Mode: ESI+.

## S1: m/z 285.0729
(270.0531, 100),(285.0767, 17) C16H13O5+ (precursor),(179.0524, 16),(271.0605, 16) C15H11O5+,(241.0463, 10),(144.0575, 9),(151.0574, 9),(269.0461, 9) C15H9O5+,(171.0441, 8) C11H7O2+,(168.0040, 8),(139.0006, 7),(168.0573, 7),(272.0648, 7),(127.0060, 6),(242.0547, 6),(107.0561, 6),(103.0527, 5) C8H7+,(261.8358, 5),(180.0500, 5),(200.0537, 5),(175.8722, 5),(186.0072, 5)
Interpretation: [M+H]+ of C16H12O5; probably wogonin, COc1c(O)cc(O)c2c(=O)cc(-c3ccccc3)oc12 or a near isomer. Likely class: Flavonoids. Eluted at 299 s.
Candidates for C16H12O5 [M+H]+, with the chance of each: wogonin, COc1c(O)cc(O)c2c(=O)cc(-c3ccccc3)oc12 0.26; Isowogonin, COc1cc(O)c2c(=O)cc(-c3ccccc3)oc2c1O 0.06; Oroxylin A, COc1c(O)cc2oc(-c3ccccc3)cc(=O)c2c1O 0.05; Negletein, COc1cc2oc(-c3ccccc3)cc(=O)c2c(O)c1O 0.03; something else 0.60

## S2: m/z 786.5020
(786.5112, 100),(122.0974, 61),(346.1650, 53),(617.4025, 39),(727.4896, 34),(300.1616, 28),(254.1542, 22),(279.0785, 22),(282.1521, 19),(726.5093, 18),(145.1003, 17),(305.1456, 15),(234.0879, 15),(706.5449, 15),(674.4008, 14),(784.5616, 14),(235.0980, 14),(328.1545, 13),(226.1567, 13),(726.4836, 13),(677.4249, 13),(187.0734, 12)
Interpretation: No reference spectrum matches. No confident formula. Mass differences fit C2H4O2 to 726.4836. By mass alone: 122.0974 C8H12N+. Eluted at 517 s.

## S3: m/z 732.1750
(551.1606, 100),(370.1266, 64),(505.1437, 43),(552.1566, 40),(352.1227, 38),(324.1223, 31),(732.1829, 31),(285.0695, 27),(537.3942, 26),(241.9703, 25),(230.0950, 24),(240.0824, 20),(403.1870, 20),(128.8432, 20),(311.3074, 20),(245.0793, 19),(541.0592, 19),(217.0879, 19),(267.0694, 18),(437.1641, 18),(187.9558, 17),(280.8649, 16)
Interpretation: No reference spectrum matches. Ranked ion formulas (unconfirmed): C33H34NO18+ (score 0.42, explains 83%). Eluted at 346 s.

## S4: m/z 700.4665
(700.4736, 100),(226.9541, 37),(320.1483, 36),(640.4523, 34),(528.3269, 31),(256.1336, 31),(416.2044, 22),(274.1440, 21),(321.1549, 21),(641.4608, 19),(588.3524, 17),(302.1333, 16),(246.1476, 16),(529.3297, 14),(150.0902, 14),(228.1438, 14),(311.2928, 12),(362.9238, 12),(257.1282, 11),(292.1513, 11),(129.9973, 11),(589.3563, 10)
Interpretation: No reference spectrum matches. No confident formula. Mass differences fit C2H4O2 to 640.4523. Eluted at 516 s.

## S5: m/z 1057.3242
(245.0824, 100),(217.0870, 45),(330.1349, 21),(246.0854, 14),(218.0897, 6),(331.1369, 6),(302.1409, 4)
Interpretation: [2M+H]+ of C27H29ClN2O7; probably CCC(NC(=O)Cc1c(C)c2ccc(OC)c(C)c2oc1=O)C(=O)NC(Cc1ccc(Cl)cc1)C(=O)O or a near isomer. Another ion of the same compound would help confirm this. Eluted at 311 s.

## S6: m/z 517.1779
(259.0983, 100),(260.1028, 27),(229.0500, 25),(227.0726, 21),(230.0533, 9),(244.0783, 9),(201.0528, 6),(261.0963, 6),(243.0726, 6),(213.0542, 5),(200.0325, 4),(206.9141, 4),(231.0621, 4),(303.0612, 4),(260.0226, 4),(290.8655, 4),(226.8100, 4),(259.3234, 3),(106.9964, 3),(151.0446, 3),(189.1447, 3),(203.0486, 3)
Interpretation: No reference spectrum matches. Ranked ion formulas (unconfirmed): C20H29N4O12+ (score 0.09, explains 84%). Eluted at 324 s.

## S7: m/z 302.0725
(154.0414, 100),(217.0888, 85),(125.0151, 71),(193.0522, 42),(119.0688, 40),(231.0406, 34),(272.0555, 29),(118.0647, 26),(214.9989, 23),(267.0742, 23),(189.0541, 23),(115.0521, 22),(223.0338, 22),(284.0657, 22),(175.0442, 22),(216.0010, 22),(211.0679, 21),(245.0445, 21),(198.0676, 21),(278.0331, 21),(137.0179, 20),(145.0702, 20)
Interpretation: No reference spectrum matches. No confident formula. Mass differences fit H2O to 284.0657. By mass alone: 119.0688 C5H11O3+. Eluted at 311 s.

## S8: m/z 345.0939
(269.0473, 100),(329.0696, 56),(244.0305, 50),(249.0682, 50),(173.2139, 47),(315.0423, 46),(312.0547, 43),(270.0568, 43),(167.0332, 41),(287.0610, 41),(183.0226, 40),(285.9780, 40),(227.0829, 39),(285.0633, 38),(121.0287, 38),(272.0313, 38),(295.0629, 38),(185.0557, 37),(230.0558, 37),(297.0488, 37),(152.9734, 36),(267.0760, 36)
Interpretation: Best ion formula, uncertain: C18H17O7+. Much of the strong signal is not assigned to this ion. Eluted at 297 s.

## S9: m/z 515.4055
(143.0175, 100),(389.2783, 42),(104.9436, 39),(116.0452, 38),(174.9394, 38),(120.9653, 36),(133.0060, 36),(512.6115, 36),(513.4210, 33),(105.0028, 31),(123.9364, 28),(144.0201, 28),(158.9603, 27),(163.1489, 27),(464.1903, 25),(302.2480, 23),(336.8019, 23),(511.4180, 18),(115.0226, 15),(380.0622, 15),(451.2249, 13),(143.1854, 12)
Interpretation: Best ion formula, uncertain: C30H59O4S+. A better scan would help confirm this. Much of the strong signal is not assigned to this ion. Eluted at 546 s.

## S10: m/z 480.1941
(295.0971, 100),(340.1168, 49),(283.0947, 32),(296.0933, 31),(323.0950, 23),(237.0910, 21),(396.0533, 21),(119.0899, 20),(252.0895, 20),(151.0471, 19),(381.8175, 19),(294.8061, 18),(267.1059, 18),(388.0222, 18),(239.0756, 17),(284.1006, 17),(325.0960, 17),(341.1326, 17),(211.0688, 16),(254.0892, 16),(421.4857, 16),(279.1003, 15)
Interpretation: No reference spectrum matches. Ranked ion formulas (unconfirmed): C26H30N3O4S+ (score 0.09, explains 78%). Eluted at 302 s.

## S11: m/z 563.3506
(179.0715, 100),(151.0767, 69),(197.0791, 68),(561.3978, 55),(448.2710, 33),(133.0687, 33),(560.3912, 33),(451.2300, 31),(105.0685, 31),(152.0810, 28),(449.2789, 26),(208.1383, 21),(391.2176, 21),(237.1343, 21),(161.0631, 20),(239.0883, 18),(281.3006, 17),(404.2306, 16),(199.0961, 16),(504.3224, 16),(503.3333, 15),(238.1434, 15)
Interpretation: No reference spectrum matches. No confident formula. Mass differences fit C2H4O2 to 503.3333. Eluted at 475 s.

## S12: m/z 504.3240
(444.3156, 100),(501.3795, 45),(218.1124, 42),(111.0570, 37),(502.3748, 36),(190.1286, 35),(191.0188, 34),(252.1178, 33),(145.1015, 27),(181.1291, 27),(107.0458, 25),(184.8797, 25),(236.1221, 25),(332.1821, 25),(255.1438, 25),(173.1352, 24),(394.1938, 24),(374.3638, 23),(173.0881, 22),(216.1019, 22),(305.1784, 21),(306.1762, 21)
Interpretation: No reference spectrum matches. No confident formula. By mass alone: 111.0570 C5H7N2O+. Eluted at 436 s.

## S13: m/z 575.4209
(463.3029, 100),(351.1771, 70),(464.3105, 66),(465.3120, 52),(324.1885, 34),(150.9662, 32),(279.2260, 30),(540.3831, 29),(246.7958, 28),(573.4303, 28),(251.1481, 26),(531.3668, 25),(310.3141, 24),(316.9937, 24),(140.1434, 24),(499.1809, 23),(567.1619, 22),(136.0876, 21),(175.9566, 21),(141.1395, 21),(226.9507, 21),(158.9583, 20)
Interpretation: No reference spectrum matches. No confident formula. Mass differences fit H2O + NH3 to 540.3831. By mass alone: 141.1395 C8H17N2+, 140.1434 C9H18N+. Eluted at 526 s.

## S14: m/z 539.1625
(281.0795, 100),(282.0861, 19),(299.0945, 16) C17H15O5+,(279.2101, 11),(402.2223, 10),(257.0273, 9),(288.1564, 9),(351.0853, 9),(123.8786, 9),(227.0738, 8),(280.9816, 8),(339.9720, 8),(537.3896, 8),(130.0521, 8),(365.7038, 8),(411.9421, 8),(228.9431, 7),(283.0797, 7),(354.1237, 7),(280.2215, 7),(168.9705, 7),(263.9560, 7)
Interpretation: The ion is C30H28NaO8+. A better scan would help confirm this. Eluted at 324 s.

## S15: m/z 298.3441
(298.3462, 100) C20H44N+ (precursor),(186.2231, 46) C12H28N+,(158.1903, 28) C10H24N+,(193.0267, 7),(151.0765, 6),(135.8511, 6),(156.1786, 6),(273.1440, 5),(222.1730, 5),(266.3057, 5),(139.0102, 5),(284.1366, 5),(289.7364, 5),(157.1868, 4),(191.1620, 4),(215.1977, 4),(228.0978, 4),(158.9284, 4),(184.2065, 4) C12H26N+,(155.0903, 4),(159.1894, 4),(210.0350, 3)
Interpretation: Best ion formula, uncertain: C20H44N+. Likely class: Organonitrogen compounds. A better scan would help confirm this. Eluted at 349 s.

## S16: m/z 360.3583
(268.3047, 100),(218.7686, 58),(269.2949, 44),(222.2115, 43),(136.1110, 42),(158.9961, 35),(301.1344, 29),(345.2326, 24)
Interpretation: Best ion formula, uncertain: C25H46N+. Much of the strong signal is not assigned to this ion. Eluted at 386 s.

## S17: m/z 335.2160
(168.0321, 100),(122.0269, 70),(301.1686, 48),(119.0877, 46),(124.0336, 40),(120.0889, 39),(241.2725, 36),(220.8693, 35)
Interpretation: The ion is C18H32NaO4+. Another ion of the same compound would help confirm this. Much of the strong signal is not assigned to this ion. Eluted at 434 s.

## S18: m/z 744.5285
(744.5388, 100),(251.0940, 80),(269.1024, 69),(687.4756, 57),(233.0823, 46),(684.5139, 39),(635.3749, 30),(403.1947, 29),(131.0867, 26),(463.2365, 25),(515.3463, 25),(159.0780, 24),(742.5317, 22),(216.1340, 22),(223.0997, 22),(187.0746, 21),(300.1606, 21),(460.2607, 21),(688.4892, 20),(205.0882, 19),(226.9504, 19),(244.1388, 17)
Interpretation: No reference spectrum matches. No confident formula. Mass differences fit C2H4O2 to 684.5139. Eluted at 492 s.

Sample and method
Instrument: maXis
Study design: Spectral library of NIH Natural Product Library compounds, each acquired as a single pure compound at 10 µM in methanol by LC-MS/MS. There is no biological comparison; the runs serve as reference spectra.
Sample: material: natural product library compound MLS001049144; run type: standard; method: Bruker maXis qTOF, positive ESI, C18 reversed phase LC-MS/MS
Project: NIH Natural Products Library
